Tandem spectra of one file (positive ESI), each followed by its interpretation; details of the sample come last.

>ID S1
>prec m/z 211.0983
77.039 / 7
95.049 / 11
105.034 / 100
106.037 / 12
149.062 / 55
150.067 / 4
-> [M+H]+ of C11H14O4, probably 2-(2-Hydroxyethoxy)ethyl benzoate, O=C(OCCOCCO)c1ccccc1. Likely class: Benzene and substituted derivatives. tR 1.7 min.
Ranked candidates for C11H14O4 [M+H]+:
  2-(2-Hydroxyethoxy)ethyl benzoate, O=C(OCCOCCO)c1ccccc1 0.75
  other 0.25
Peak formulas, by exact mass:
  77.039 C6H5+ phenyl
  95.049 C6H7O+
  105.034 C7H5O+ benzoyl

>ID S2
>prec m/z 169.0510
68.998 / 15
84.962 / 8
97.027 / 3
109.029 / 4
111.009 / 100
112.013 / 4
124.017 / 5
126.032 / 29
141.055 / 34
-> [M+H]+ of C8H8O4; best candidate, uncertain: 2,6-Dimethoxyquinone, COC1=CC(=O)C=C(OC)C1=O. Likely class: Organooxygen compounds. tR 1.7 min.
Ranked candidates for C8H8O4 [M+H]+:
  2,6-Dimethoxyquinone, COC1=CC(=O)C=C(OC)C1=O 0.60
  2,5-Dimethoxy-1,4-benzoquinone, COC1=CC(=O)C(OC)=CC1=O 0.14
  4,5-dimethoxycyclohexa-3,5-diene-1,2-dione, COC1=CC(=O)C(=O)C=C1OC 0.05
  3,5-dimethoxycyclohexa-3,5-diene-1,2-dione, COC1=CC(=O)C(=O)C(OC)=C1 0.04
  other 0.17
Peak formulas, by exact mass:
  68.998 C3HO2+
  109.029 C6H5O2+
  111.009 C5H3O3+
  141.055 C7H9O3+

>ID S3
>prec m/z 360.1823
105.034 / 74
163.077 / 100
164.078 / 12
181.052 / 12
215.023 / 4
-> [M+NH4]+ of C20H22O5; best candidate, uncertain: Di(propylene glycol) dibenzoate, CC(COCC(C)OC(=O)c1ccccc1)OC(=O)c1ccccc1. Likely class: Benzene and substituted derivatives. tR 1.8 min.
Ranked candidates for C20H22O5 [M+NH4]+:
  Di(propylene glycol) dibenzoate, CC(COCC(C)OC(=O)c1ccccc1)OC(=O)c1ccccc1 0.63
  2-(2-benzoyloxypropoxy)propyl benzoate, CC(COC(=O)c1ccccc1)OCC(C)OC(=O)c1ccccc1 0.14
  2-(1-benzoyloxypropan-2-yloxy)propyl benzoate, CC(COC(=O)c1ccccc1)OC(C)COC(=O)c1ccccc1 0.06
  3-(3-benzoyloxypropoxy)propyl benzoate, O=C(OCCCOCCCOC(=O)c1ccccc1)c1ccccc1 0.04
  other 0.13
Peak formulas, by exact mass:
  105.034 C7H5O+
  163.077 C10H11O2+

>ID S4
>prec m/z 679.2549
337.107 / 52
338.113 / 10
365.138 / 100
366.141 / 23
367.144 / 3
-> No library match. Tentative formulas, best first: C33H43O15+ 0.16. tR 1.9 min.

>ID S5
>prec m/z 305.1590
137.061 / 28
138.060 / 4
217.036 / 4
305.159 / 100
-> [M+Na]+ of C12H26O7, probably Hexaethylene glycol, OCCOCCOCCOCCOCCOCCO. This ion alone may not settle the call. tR 2.0 min.
Peak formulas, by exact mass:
  137.061 C8H9O2+
  305.159 C12H26NaO7+ precursor

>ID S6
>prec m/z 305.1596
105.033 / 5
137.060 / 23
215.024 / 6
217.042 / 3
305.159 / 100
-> [M+Na]+ of C12H26O7, probably Hexaethylene glycol, OCCOCCOCCOCCOCCOCCO. This ion alone may not settle the call. tR 2.0 min.
Peak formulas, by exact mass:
  137.060 C8H9O2+
  305.159 C12H26NaO7+ precursor

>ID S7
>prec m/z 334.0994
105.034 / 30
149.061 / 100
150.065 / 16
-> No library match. Formula: undetermined. tR 2.1 min.

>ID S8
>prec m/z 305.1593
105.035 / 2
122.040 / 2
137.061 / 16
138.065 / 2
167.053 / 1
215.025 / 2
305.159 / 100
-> [M+Na]+ of C12H26O7, probably Hexaethylene glycol, OCCOCCOCCOCCOCCOCCO. This ion alone may not settle the call. tR 2.1 min.
Peak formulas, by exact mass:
  105.035 C7H5O+
  137.061 C8H9O2+
  305.159 C12H26NaO7+ precursor

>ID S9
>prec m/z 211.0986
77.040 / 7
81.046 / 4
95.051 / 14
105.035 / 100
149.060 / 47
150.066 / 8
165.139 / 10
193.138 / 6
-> [M+H]+ of C11H14O4, probably 2-(2-Hydroxyethoxy)ethyl benzoate, O=C(OCCOCCO)c1ccccc1. Likely class: Benzene and substituted derivatives. tR 2.3 min.
Ranked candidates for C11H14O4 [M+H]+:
  2-(2-Hydroxyethoxy)ethyl benzoate, O=C(OCCOCCO)c1ccccc1 0.74
  other 0.26
Peak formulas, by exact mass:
  77.040 C6H5+ phenyl
  95.051 C6H7O+
  105.035 C7H5O+ benzoyl
  149.060 C9H9O2+

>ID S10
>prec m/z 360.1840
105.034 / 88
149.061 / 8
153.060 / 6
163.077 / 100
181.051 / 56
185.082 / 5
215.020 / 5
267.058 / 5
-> [M+NH4]+ of C20H22O5; best candidate, uncertain: Di(propylene glycol) dibenzoate, CC(COCC(C)OC(=O)c1ccccc1)OC(=O)c1ccccc1. Likely class: Benzene and substituted derivatives. tR 2.3 min.
Ranked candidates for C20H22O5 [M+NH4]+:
  Di(propylene glycol) dibenzoate, CC(COCC(C)OC(=O)c1ccccc1)OC(=O)c1ccccc1 0.59
  2-(2-benzoyloxypropoxy)propyl benzoate, CC(COC(=O)c1ccccc1)OCC(C)OC(=O)c1ccccc1 0.14
  2-(1-benzoyloxypropan-2-yloxy)propyl benzoate, CC(COC(=O)c1ccccc1)OC(C)COC(=O)c1ccccc1 0.06
  3-(3-benzoyloxypropoxy)propyl benzoate, O=C(OCCCOCCCOC(=O)c1ccccc1)c1ccccc1 0.04
  other 0.17
Peak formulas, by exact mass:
  105.034 C7H5O+
  149.061 C9H9O2+
  163.077 C10H11O2+
  181.051 C9H9O4+
  185.082 C9H13O4+

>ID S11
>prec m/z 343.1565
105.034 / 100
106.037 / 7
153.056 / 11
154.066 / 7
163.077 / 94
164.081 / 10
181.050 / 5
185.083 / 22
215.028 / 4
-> Likely Di(propylene glycol) dibenzoate, CC(COCC(C)OC(=O)c1ccccc1)OC(=O)c1ccccc1 or a close isomer (C20H22O5, [M+H]+). tR 2.3 min.
Ranked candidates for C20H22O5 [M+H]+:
  Di(propylene glycol) dibenzoate, CC(COCC(C)OC(=O)c1ccccc1)OC(=O)c1ccccc1 0.41
  2-(2-benzoyloxypropoxy)propyl benzoate, CC(COC(=O)c1ccccc1)OCC(C)OC(=O)c1ccccc1 0.19
  3-(3-benzoyloxypropoxy)propyl benzoate, O=C(OCCCOCCCOC(=O)c1ccccc1)c1ccccc1 0.09
  2-(1-benzoyloxypropan-2-yloxy)propyl benzoate, CC(COC(=O)c1ccccc1)OC(C)COC(=O)c1ccccc1 0.07
  other 0.24
Peak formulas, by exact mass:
  105.034 C7H5O+
  153.056 C8H9O3+
  163.077 C10H11O2+
  181.050 C9H9O4+
  185.083 C9H13O4+

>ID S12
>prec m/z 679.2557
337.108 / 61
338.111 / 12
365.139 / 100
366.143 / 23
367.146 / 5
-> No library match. Tentative formulas, best first: C40H39O10+ 0.16. tR 2.4 min.

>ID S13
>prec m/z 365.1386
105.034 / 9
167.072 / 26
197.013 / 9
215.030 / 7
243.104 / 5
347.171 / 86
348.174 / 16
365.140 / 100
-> Tentative composition C20H22NaO5+. This ion alone may not settle the call. tR 2.4 min.

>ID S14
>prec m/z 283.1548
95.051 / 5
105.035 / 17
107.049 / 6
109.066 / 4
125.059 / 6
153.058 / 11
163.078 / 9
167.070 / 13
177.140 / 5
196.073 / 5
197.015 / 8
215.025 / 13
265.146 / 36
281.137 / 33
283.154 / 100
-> Tentative composition C15H23O5+. This scan alone may not settle the call. tR 2.8 min.
Peak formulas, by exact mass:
  105.035 C7H5O+
  107.049 C7H7O+
  109.066 C7H9O+
  125.059 C7H9O2+
  167.070 C9H11O3+
  265.146 C15H21O4+
  283.154 C15H23O5+ precursor

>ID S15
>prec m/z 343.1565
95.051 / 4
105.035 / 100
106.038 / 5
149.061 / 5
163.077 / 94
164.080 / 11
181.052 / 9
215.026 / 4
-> [M+H]+ of C20H22O5; best candidate, uncertain: Di(propylene glycol) dibenzoate, CC(COCC(C)OC(=O)c1ccccc1)OC(=O)c1ccccc1. Likely class: Benzene and substituted derivatives. tR 2.8 min.
Ranked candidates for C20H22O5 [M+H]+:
  Di(propylene glycol) dibenzoate, CC(COCC(C)OC(=O)c1ccccc1)OC(=O)c1ccccc1 0.60
  2-(2-benzoyloxypropoxy)propyl benzoate, CC(COC(=O)c1ccccc1)OCC(C)OC(=O)c1ccccc1 0.11
  3-(3-benzoyloxypropoxy)propyl benzoate, O=C(OCCCOCCCOC(=O)c1ccccc1)c1ccccc1 0.10
  2-(1-benzoyloxypropan-2-yloxy)propyl benzoate, CC(COC(=O)c1ccccc1)OC(C)COC(=O)c1ccccc1 0.09
  other 0.10
Peak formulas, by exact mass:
  105.035 C7H5O+
  149.061 C9H9O2+
  163.077 C10H11O2+
  181.052 C9H9O4+

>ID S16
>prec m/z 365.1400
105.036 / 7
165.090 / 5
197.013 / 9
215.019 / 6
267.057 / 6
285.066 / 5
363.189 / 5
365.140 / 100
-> Tentative composition C20H22NaO5+. This ion alone may not settle the call. tR 2.9 min.

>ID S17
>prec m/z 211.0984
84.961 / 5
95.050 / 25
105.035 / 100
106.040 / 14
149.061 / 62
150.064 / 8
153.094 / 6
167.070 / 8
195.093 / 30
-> [M+H]+ of C11H14O4, probably 2-(2-Hydroxyethoxy)ethyl benzoate, O=C(OCCOCCO)c1ccccc1. Likely class: Benzene and substituted derivatives. tR 3.0 min.
Ranked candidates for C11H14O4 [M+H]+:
  2-(2-Hydroxyethoxy)ethyl benzoate, O=C(OCCOCCO)c1ccccc1 0.73
  other 0.27
Peak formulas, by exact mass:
  95.050 C6H7O+
  105.035 C7H5O+ benzoyl
  149.061 C9H9O2+
  167.070 C9H11O3+

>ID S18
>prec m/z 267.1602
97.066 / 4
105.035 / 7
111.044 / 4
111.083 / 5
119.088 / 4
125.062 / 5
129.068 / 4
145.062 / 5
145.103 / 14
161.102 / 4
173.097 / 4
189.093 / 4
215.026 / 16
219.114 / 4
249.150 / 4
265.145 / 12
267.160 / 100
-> Tentative composition C15H23O4+. tR 3.0 min.

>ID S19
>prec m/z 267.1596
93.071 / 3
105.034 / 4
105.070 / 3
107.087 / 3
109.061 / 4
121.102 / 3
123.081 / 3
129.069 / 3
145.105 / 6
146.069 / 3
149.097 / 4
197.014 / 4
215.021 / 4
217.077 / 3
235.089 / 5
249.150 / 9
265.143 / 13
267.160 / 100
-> Ion formula C15H23O4+; adduct and structure open. tR 3.1 min.

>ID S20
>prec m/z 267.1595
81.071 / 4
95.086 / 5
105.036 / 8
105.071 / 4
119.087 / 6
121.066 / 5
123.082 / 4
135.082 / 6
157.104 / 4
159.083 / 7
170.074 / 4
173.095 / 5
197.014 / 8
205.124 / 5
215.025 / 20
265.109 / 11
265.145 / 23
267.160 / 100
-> Tentative composition C15H23O4+. tR 3.2 min.

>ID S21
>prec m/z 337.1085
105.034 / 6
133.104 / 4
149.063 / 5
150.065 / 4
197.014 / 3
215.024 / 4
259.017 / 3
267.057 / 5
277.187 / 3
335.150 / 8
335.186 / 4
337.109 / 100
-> Tentative composition C18H18NaO5+. This scan alone may not settle the call. tR 3.2 min.

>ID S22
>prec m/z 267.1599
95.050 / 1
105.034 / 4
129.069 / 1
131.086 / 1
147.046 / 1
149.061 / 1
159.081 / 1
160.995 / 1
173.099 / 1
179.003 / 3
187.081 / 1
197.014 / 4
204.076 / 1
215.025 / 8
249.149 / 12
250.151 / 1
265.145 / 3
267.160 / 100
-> Ion formula C13H24NaO4+; adduct and structure open. This scan alone may not settle the call. tR 3.4 min.

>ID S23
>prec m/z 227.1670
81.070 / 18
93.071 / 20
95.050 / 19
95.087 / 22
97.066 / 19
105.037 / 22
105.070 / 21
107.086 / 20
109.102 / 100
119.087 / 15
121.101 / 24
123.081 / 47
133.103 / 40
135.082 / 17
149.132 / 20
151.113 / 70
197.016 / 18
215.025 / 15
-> C13H23O3+; most likely C13H22O3 as [M+H]+. No structure assigned. tR 3.4 min.
Peak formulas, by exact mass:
  81.070 C6H9+
  93.071 C7H9+
  95.050 C6H7O+
  95.087 C7H11+
  97.066 C6H9O+
  105.070 C8H9+
  107.086 C8H11+
  109.102 C8H13+
  119.087 C9H11+
  121.101 C9H13+
  123.081 C8H11O+
  133.103 C10H13+
  149.132 C11H17+
  151.113 C10H15O+

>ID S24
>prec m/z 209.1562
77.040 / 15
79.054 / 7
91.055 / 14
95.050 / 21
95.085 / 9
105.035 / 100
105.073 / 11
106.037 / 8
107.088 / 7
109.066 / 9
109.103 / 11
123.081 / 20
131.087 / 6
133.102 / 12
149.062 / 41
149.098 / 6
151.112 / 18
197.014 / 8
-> Ion formula C13H21O2+; adduct and structure open. This scan alone may not settle the call. tR 3.4 min.
Peak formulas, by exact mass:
  77.040 C6H5+
  79.054 C6H7+
  91.055 C7H7+
  95.050 C6H7O+
  95.085 C7H11+
  105.035 C7H5O+
  109.066 C7H9O+
  123.081 C8H11O+
  131.087 C10H11+
  133.102 C10H13+
  149.098 C10H13O+
  151.112 C10H15O+

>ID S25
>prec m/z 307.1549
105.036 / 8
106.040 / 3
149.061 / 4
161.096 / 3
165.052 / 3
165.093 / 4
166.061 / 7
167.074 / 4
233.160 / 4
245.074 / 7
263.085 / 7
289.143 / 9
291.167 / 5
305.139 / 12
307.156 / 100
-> Tentative composition C15H24NaO5+. This scan alone may not settle the call. tR 3.5 min.

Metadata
Sample origin: Homo sapiens
Acquired on: maXis
Study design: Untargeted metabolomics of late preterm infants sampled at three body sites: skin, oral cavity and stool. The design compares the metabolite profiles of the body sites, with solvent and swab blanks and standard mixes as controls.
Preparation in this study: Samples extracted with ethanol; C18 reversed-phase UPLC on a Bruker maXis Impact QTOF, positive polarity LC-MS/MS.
Material: oral cavity swab
Clinical group: healthy late preterm infant
Method: C18 RP-UPLC maXis Impact positive mode
